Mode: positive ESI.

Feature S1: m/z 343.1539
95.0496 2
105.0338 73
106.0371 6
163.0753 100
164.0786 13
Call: [M+H]+ of C20H22O5; best candidate, uncertain: Di(propylene glycol) dibenzoate, CC(COCC(C)OC(=O)c1ccccc1)OC(=O)c1ccccc1. Likely class: Benzene and substituted derivatives. RT = 323 s.
Annotated peaks: m/z 163.0753 C10H11O2+; m/z 105.0338 C7H5O+
Structure candidates for C20H22O5 [M+H]+, most likely first: Di(propylene glycol) dibenzoate, CC(COCC(C)OC(=O)c1ccccc1)OC(=O)c1ccccc1: 0.61; 2-(2-benzoyloxypropoxy)propyl benzoate, CC(COC(=O)c1ccccc1)OCC(C)OC(=O)c1ccccc1: 0.11; 3-(3-benzoyloxypropoxy)propyl benzoate, O=C(OCCCOCCCOC(=O)c1ccccc1)c1ccccc1: 0.10; 2-(1-benzoyloxypropan-2-yloxy)propyl benzoate, CC(COC(=O)c1ccccc1)OC(C)COC(=O)c1ccccc1: 0.09; something else: 0.09

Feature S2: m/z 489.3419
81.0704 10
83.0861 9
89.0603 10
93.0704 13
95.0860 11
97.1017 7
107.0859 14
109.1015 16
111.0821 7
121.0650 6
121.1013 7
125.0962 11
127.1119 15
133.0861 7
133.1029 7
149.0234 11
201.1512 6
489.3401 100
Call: C24H50NaO8+; most likely C24H50O8 as [M+Na]+. No structure assigned. This ion alone may not settle the call. RT = 317 s.
Annotated peaks: m/z 489.3401 C24H50NaO8+ (precursor); m/z 127.1119 C8H15O+; m/z 121.0650 C8H9O+; m/z 109.1015 C8H13+; m/z 107.0859 C8H11+; m/z 97.1017 C7H13+; m/z 95.0860 C7H11+; m/z 93.0704 C7H9+; m/z 89.0603 C4H9O2+; m/z 83.0861 C6H11+; m/z 81.0704 C6H9+

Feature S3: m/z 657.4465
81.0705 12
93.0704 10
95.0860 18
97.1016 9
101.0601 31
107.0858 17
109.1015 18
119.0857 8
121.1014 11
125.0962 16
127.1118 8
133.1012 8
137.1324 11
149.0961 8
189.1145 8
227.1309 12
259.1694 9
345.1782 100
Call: Small ions: 137.1324 C10H17+, 127.1118 C8H15O+, 119.0857 C9H11+, 109.1015 C8H13+, 107.0858 C8H11+, 101.0601 C5H9O2+, 97.1016 C7H13+, 95.0860 C7H11+, 93.0704 C7H9+, 81.0705 C6H9+. Formula candidates: C38H61N2O7+, score 0.27. RT = 311 s

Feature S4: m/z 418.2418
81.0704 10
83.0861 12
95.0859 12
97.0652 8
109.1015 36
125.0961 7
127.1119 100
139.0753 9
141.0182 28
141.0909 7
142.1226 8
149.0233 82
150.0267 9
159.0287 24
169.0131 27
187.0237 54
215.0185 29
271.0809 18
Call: C20H36NO8+; most likely C20H32O8 as [M+NH4]+. No structure assigned. A better scan would help confirm this. RT = 324 s.
Annotated peaks: m/z 215.0185 C8H7O7+; m/z 187.0237 C7H7O6+; m/z 169.0131 C7H5O5+; m/z 159.0287 C6H7O5+; m/z 149.0233 C8H5O3+; m/z 141.0909 C8H13O2+; m/z 141.0182 C6H5O4+; m/z 139.0753 C8H11O2+; m/z 127.1119 C8H15O+; m/z 109.1015 C8H13+; m/z 97.0652 C6H9O+; m/z 95.0859 C7H11+; m/z 83.0861 C6H11+; m/z 81.0704 C6H9+

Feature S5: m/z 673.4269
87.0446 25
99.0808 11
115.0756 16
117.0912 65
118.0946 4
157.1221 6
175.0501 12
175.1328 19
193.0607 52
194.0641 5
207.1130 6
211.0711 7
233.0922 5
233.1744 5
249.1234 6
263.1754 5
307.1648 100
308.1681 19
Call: Tentative composition C34H61N2O11+. This ion alone may not settle the call. RT = 316 s.
Annotated peaks: m/z 307.1648 C16H23N2O4+; m/z 263.1754 C15H23N2O2+; m/z 249.1234 C13H17N2O3+; m/z 233.1744 C12H25O4+; m/z 233.0922 C12H13N2O3+; m/z 211.0711 C9H11N2O4+; m/z 207.1130 C11H15N2O2+; m/z 193.0607 C9H9N2O3+; m/z 175.1328 C9H19O3+; m/z 175.0501 C9H7N2O2+; m/z 157.1221 C9H17O2+; m/z 117.0912 C6H13O2+; m/z 115.0756 C6H11O2+; m/z 99.0808 C6H11O+; m/z 87.0446 C4H7O2+

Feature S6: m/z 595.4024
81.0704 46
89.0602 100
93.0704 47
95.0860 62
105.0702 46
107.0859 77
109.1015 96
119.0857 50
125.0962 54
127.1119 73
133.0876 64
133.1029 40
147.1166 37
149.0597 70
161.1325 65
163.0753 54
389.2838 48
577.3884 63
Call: Small ions: 161.1325 C12H17+, 147.1166 C11H15+, 127.1119 C8H15O+, 119.0857 C9H11+, 109.1015 C8H13+, 107.0859 C8H11+, 105.0702 C8H9+, 95.0860 C7H11+, 93.0704 C7H9+, 89.0602 C4H9O2+, 81.0704 C6H9+. Often a marker: 89.0602 (polyethylene glycol unit); isomers are possible. RT = 324 s

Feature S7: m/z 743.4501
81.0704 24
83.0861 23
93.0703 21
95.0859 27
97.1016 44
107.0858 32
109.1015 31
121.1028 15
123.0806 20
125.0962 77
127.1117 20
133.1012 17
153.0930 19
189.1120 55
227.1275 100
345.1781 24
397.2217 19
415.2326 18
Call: Small ions: 127.1117 C8H15O+, 109.1015 C8H13+, 107.0858 C8H11+, 97.1016 C7H13+, 95.0859 C7H11+, 93.0703 C7H9+, 83.0861 C6H11+, 81.0704 C6H9+. RT = 311 s

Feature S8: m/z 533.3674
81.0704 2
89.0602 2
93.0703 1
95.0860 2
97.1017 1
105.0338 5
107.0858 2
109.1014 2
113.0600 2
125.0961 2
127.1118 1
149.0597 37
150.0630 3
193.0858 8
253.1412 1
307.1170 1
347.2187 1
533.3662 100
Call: Tentatively CCCCCCCCCCOCCOCCOCCOCCOCCOCCOCCOCCO or a related isomer (C26H54O9, [M+Na]+). This ion alone may not settle the call. RT = 313 s.
Annotated peaks: m/z 533.3662 C26H54NaO9+ (precursor); m/z 193.0858 C11H13O3+; m/z 149.0597 C9H9O2+; m/z 113.0600 C6H9O2+; m/z 109.1014 C8H13+; m/z 107.0858 C8H11+; m/z 105.0338 C7H5O+; m/z 95.0860 C7H11+; m/z 89.0602 C4H9O2+; m/z 81.0704 C6H9+

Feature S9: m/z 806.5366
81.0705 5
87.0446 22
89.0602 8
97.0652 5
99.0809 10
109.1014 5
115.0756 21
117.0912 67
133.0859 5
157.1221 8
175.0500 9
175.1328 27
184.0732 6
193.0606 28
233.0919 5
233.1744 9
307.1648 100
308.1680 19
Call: Small ions: 117.0912 C6H13O2+, 115.0756 C6H11O2+, 99.0809 C6H11O+, 89.0602 C4H9O2+, 87.0446 C4H7O2+, 81.0705 C6H9+. RT = 319 s

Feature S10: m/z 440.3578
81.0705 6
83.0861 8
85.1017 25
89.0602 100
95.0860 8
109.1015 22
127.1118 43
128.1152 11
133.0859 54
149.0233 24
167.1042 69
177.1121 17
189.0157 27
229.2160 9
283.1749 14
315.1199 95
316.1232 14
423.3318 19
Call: Tentative composition C22H50NO7+. RT = 315 s.
Annotated peaks: m/z 423.3318 C22H47O7+; m/z 283.1749 C12H27O7+; m/z 229.2160 C14H29O2+; m/z 177.1121 C8H17O4+; m/z 127.1118 C8H15O+; m/z 109.1015 C8H13+; m/z 95.0860 C7H11+; m/z 89.0602 C4H9O2+; m/z 85.1017 C6H13+; m/z 83.0861 C6H11+; m/z 81.0705 C6H9+
Structure candidates for C22H46O7 [M+NH4]+, most likely first: CCCCCCCCCCOCCOCCOCCOCCOCCOCCO: 0.38; OCCCCCCCCCCCCOCCOCCOCCOCCOCCO: 0.04; something else: 0.58

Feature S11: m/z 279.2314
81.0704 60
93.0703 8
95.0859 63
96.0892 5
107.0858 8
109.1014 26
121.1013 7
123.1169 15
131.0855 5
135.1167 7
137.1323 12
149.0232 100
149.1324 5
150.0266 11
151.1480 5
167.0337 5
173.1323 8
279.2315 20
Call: Ion formula C18H31O2+; adduct and structure open. Likely class: Fatty Acyls. RT = 315 s.
Annotated peaks: m/z 279.2315 C18H31O2+ (precursor); m/z 151.1480 C11H19+; m/z 149.1324 C11H17+; m/z 137.1323 C10H17+; m/z 135.1167 C10H15+; m/z 131.0855 C10H11+; m/z 123.1169 C9H15+; m/z 109.1014 C8H13+; m/z 107.0858 C8H11+; m/z 95.0859 C7H11+; m/z 93.0703 C7H9+; m/z 81.0704 C6H9+

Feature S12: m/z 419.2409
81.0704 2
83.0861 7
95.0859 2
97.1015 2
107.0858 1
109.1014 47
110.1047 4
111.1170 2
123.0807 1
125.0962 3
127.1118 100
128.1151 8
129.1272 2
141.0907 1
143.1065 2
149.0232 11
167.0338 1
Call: Tentative composition C24H35O6+. RT = 312 s.
Annotated peaks: m/z 149.0232 C8H5O3+; m/z 127.1118 C8H15O+; m/z 109.1014 C8H13+; m/z 83.0861 C6H11+

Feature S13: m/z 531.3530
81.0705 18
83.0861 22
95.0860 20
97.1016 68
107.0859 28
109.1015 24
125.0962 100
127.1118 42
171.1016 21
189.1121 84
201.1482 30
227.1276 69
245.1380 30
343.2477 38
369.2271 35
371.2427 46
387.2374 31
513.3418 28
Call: Tentative composition C28H51O9+. RT = 322 s.
Annotated peaks: m/z 513.3418 C28H49O8+; m/z 387.2374 C20H35O7+; m/z 371.2427 C20H35O6+; m/z 369.2271 C20H33O6+; m/z 343.2477 C19H35O5+; m/z 245.1380 C12H21O5+; m/z 227.1276 C12H19O4+; m/z 201.1482 C11H21O3+; m/z 189.1121 C9H17O4+; m/z 171.1016 C9H15O3+; m/z 127.1118 C8H15O+; m/z 109.1015 C8H13+; m/z 107.0859 C8H11+; m/z 97.1016 C7H13+; m/z 95.0860 C7H11+; m/z 83.0861 C6H11+; m/z 81.0705 C6H9+

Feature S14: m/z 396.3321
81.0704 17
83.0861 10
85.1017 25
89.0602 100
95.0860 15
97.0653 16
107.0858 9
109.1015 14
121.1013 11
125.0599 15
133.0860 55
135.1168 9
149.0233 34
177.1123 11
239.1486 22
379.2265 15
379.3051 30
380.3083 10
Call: Tentative composition C20H46NO6+. RT = 316 s.
Annotated peaks: m/z 379.3051 C20H43O6+; m/z 239.1486 C10H23O6+; m/z 177.1123 C8H17O4+; m/z 135.1168 C10H15+; m/z 125.0599 C7H9O2+; m/z 109.1015 C8H13+; m/z 107.0858 C8H11+; m/z 97.0653 C6H9O+; m/z 95.0860 C7H11+; m/z 89.0602 C4H9O2+; m/z 85.1017 C6H13+; m/z 83.0861 C6H11+; m/z 81.0704 C6H9+
Structure candidates for C20H42O6 [M+NH4]+, most likely first: 2-[2-[2-[2-(2-decoxyethoxy)ethoxy]ethoxy]ethoxy]ethanol, CCCCCCCCCCOCCOCCOCCOCCOCCO: 0.33; CC(C)CCCCCCCOCCOCCOCCOCCOCCO: 0.03; something else: 0.64

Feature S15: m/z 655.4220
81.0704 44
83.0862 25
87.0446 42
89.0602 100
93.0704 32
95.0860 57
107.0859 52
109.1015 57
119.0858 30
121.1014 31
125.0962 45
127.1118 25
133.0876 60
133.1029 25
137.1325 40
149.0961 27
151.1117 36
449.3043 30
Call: Small ions: 151.1117 C10H15O+, 137.1325 C10H17+, 127.1118 C8H15O+, 119.0858 C9H11+, 109.1015 C8H13+, 107.0859 C8H11+, 95.0860 C7H11+, 93.0704 C7H9+, 89.0602 C4H9O2+, 87.0446 C4H7O2+, 83.0862 C6H11+, 81.0704 C6H9+. Often a marker: 89.0602 (polyethylene glycol unit); isomers are possible. RT = 321 s

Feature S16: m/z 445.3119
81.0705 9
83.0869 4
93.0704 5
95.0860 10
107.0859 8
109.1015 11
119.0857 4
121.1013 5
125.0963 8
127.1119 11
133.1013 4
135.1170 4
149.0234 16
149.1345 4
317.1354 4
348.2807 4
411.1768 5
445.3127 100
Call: C22H46NaO7+; most likely C22H46O7 as [M+Na]+. No structure assigned. Likely class: Organooxygen compounds. This ion alone may not settle the call. RT = 317 s.
Annotated peaks: m/z 445.3127 C22H46NaO7+ (precursor); m/z 135.1170 C10H15+; m/z 127.1119 C8H15O+; m/z 119.0857 C9H11+; m/z 109.1015 C8H13+; m/z 107.0859 C8H11+; m/z 95.0860 C7H11+; m/z 93.0704 C7H9+; m/z 81.0705 C6H9+

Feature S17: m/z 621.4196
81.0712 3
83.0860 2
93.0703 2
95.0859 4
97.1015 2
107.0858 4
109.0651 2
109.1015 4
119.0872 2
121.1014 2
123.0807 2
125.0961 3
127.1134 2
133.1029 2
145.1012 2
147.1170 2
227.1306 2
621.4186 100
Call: C30H62NaO11+; most likely C30H62O11 as [M+Na]+. No structure assigned. This ion alone may not settle the call. RT = 313 s.
Annotated peaks: m/z 621.4186 C30H62NaO11+ (precursor); m/z 147.1170 C11H15+; m/z 145.1012 C11H13+; m/z 109.1015 C8H13+; m/z 109.0651 C7H9O+; m/z 107.0858 C8H11+; m/z 97.1015 C7H13+; m/z 95.0859 C7H11+; m/z 93.0703 C7H9+; m/z 83.0860 C6H11+

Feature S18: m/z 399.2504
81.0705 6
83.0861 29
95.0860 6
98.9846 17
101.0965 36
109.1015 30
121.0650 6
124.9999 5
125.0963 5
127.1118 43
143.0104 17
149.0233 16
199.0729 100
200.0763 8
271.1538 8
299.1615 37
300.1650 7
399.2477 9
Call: Likely Tri(butoxyethyl)phosphate, CCCCOCCOP(=O)(OCCOCCCC)OCCOCCCC (C18H39O7P, [M+H]+). Likely class: Organic phosphoric acids and derivatives. RT = 318 s.
Annotated peaks: m/z 399.2477 C18H40O7P+ (precursor); m/z 299.1615 C12H28O6P+ (piece *OP(=O)(OCCOCCCC)OCCOCCCC); m/z 199.0729 C6H16O5P+; m/z 143.0104 C2H8O5P+; m/z 127.1118 C8H15O+; m/z 124.9999 C2H6O4P+; m/z 121.0650 C8H9O+; m/z 109.1015 C8H13+; m/z 101.0965 C6H13O+ (piece *CCOCCCC); m/z 98.9846 H4O4P+; m/z 95.0860 C7H11+; m/z 83.0861 C6H11+; m/z 81.0705 C6H9+
Structure candidates for C18H39O7P [M+H]+, most likely first: Tri(butoxyethyl)phosphate, CCCCOCCOP(=O)(OCCOCCCC)OCCOCCCC: 0.88; something else: 0.12

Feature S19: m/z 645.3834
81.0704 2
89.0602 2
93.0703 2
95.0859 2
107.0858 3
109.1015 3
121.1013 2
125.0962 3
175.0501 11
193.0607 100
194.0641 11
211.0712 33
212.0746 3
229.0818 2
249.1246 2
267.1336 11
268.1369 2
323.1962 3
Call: Ion formula C33H57O12+; adduct and structure open. A better scan would help confirm this. Much of the strong signal is not assigned to this ion. RT = 312 s

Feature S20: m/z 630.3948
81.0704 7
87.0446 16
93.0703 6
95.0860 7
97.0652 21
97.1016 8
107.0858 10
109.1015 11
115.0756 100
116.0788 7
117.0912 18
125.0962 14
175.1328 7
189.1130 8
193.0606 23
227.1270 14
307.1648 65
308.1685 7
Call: Small ions: 117.0912 C6H13O2+, 115.0756 C6H11O2+, 109.1015 C8H13+, 107.0858 C8H11+, 97.1016 C7H13+, 97.0652 C6H9O+, 95.0860 C7H11+, 93.0703 C7H9+, 87.0446 C4H7O2+, 81.0704 C6H9+. RT = 314 s

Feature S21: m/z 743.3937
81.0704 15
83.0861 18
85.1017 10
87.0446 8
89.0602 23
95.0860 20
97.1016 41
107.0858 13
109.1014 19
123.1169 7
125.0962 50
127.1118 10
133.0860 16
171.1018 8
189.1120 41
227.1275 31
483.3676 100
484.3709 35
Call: Tentatively the lipid PI 25:1;O2 (C34H63O15P, [M+H]+). A better scan would help confirm this. RT = 325 s.
Annotated peaks: m/z 483.3676 C28H51O6+; m/z 227.1275 C12H19O4+; m/z 189.1120 C9H17O4+; m/z 171.1018 C9H15O3+; m/z 127.1118 C8H15O+; m/z 123.1169 C9H15+; m/z 109.1014 C8H13+; m/z 107.0858 C8H11+; m/z 97.1016 C7H13+; m/z 95.0860 C7H11+; m/z 89.0602 C4H9O2+; m/z 87.0446 C4H7O2+; m/z 85.1017 C6H13+; m/z 83.0861 C6H11+; m/z 81.0704 C6H9+

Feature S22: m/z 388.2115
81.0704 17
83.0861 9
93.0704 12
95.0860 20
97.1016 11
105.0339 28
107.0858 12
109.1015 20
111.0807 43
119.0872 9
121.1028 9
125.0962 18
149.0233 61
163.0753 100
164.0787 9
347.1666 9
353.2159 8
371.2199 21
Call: Tentative composition C22H30NO5+. RT = 321 s.
Annotated peaks: m/z 163.0753 C10H11O2+; m/z 149.0233 C8H5O3+; m/z 111.0807 C7H11O+; m/z 109.1015 C8H13+; m/z 107.0858 C8H11+; m/z 105.0339 C7H5O+; m/z 97.1016 C7H13+; m/z 95.0860 C7H11+; m/z 93.0704 C7H9+; m/z 83.0861 C6H11+; m/z 81.0704 C6H9+

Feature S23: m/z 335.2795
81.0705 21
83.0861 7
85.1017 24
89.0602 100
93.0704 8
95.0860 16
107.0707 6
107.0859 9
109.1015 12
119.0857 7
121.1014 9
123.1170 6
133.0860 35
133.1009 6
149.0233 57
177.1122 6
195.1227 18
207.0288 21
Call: C18H39O5+; most likely C18H38O5 as [M+H]+. No structure assigned. Likely class: Organooxygen compounds. A better scan would help confirm this. RT = 316 s.
Annotated peaks: m/z 195.1227 C8H19O5+; m/z 123.1170 C9H15+; m/z 119.0857 C9H11+; m/z 109.1015 C8H13+; m/z 107.0859 C8H11+; m/z 107.0707 C4H11O3+; m/z 95.0860 C7H11+; m/z 93.0704 C7H9+; m/z 85.1017 C6H13+; m/z 83.0861 C6H11+; m/z 81.0705 C6H9+
Structure candidates for C18H38O5 [M+H]+, most likely first: 2-[2-[2-(2-decoxyethoxy)ethoxy]ethoxy]ethanol, CCCCCCCCCCOCCOCCOCCOCCO: 0.44; 2-[2-[2-[2-(3-methylnonoxy)ethoxy]ethoxy]ethoxy]ethanol, CCCCCCC(C)CCOCCOCCOCCOCCO: 0.05; 2-[2-[2-[2-(2-methylnonoxy)ethoxy]ethoxy]ethoxy]ethanol, CCCCCCCC(C)COCCOCCOCCOCCO: 0.03; something else: 0.48

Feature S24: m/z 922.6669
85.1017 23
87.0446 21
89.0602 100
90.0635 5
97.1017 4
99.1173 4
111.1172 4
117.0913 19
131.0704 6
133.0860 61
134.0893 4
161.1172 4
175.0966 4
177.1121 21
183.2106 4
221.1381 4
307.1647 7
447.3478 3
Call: C45H96NO17+; most likely C45H92O17 as [M+NH4]+. No structure assigned. Likely class: Organooxygen compounds. RT = 327 s.
Annotated peaks: m/z 221.1381 C10H21O5+; m/z 177.1121 C8H17O4+; m/z 131.0704 C6H11O3+; m/z 117.0913 C6H13O2+; m/z 89.0602 C4H9O2+; m/z 87.0446 C4H7O2+; m/z 85.1017 C6H13+
Structure candidates for C45H92O17 [M+NH4]+, most likely first: CCCCCCCCCCOCC(C)OCC(C)OCC(C)OCCOCCOCCOCCOCCOCCOCCOCCOCCOCCOCCOCCOCCO (in silico): 0.17; something else: 0.83

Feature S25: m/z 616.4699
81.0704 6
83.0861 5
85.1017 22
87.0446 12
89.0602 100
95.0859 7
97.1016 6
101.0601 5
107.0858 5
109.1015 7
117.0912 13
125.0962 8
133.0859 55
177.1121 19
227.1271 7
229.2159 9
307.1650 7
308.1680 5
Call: Small ions: 117.0912 C6H13O2+, 109.1015 C8H13+, 107.0858 C8H11+, 97.1016 C7H13+, 95.0859 C7H11+, 89.0602 C4H9O2+, 87.0446 C4H7O2+, 85.1017 C6H13+, 83.0861 C6H11+, 81.0704 C6H9+. Often a marker: 89.0602 (polyethylene glycol unit); isomers are possible. RT = 314 s

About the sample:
Listed for the study as a whole: Homo sapiens, environmental samples
Acquired on: Orbitrap (Q-Exactive)
Study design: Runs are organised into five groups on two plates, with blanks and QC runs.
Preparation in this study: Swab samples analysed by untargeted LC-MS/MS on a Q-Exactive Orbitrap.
Material: swab
